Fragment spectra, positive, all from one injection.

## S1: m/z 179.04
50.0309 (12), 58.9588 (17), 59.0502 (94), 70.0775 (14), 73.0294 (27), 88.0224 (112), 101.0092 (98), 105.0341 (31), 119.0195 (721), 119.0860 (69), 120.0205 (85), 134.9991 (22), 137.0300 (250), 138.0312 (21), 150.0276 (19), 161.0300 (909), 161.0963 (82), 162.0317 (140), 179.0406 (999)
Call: No annotation. Eluted at 40.0 min.

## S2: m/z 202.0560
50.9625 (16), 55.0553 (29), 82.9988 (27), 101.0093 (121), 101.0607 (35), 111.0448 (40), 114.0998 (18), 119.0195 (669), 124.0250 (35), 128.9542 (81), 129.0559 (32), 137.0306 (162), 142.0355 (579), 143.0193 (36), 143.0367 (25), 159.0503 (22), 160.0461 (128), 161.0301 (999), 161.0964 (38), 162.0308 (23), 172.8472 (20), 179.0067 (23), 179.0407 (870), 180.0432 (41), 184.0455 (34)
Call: Not annotated. Eluted at 40.1 min.

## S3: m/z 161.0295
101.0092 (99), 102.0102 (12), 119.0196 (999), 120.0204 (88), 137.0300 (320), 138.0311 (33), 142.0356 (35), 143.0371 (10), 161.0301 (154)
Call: Reads as magnesium adduct ion (MgC4H9O5+). Eluted at 40.1 min.

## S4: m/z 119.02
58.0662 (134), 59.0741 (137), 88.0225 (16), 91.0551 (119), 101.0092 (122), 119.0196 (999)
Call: Not annotated. Eluted at 40.2 min.

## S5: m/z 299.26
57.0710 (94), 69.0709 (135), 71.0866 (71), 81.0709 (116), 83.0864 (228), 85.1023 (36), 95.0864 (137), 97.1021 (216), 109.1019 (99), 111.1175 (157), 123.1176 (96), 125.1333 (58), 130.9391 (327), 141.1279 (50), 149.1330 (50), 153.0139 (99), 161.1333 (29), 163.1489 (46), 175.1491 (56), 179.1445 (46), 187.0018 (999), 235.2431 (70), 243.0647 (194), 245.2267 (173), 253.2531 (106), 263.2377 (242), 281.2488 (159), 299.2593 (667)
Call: By mass alone: 125.1333 C9H17+, 123.1176 C9H15+, 111.1175 C8H15+, 109.1019 C8H13+, 97.1021 C7H13+, 95.0864 C7H11+, 83.0864 C6H11+, 81.0709 C6H9+. Eluted at 40.4 min.

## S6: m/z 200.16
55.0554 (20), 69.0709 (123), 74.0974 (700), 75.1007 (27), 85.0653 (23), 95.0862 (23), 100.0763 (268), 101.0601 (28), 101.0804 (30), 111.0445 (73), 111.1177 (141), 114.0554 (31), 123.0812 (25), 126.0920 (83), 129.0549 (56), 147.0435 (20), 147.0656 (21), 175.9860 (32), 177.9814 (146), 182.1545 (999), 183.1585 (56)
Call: Unassigned. Eluted at 40.5 min.

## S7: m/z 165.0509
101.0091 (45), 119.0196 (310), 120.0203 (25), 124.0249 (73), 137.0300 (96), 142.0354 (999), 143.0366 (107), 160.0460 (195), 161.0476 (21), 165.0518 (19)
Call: Reads as magnesium adduct ion (MgC6H9N2O2+). Eluted at 40.5 min.

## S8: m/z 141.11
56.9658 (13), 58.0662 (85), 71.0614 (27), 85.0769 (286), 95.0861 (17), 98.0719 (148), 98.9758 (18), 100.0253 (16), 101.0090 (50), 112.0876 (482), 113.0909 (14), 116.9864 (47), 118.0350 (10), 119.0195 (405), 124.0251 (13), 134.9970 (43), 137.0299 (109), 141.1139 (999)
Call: Not annotated. Eluted at 41.1 min.

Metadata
MS platform: Q Exactive
Preparation in this study: Chemical standards dissolved in methanol, 2 µl injection, positive mode MS/MS on Q Exactive.
Run type: standard
Method: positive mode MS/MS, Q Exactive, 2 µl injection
Extract: methanol
Material: chemical standards of root exudate compounds
Dataset: Library of exudate compounds
Tags: Exudates, compounds, LCMS
MassIVE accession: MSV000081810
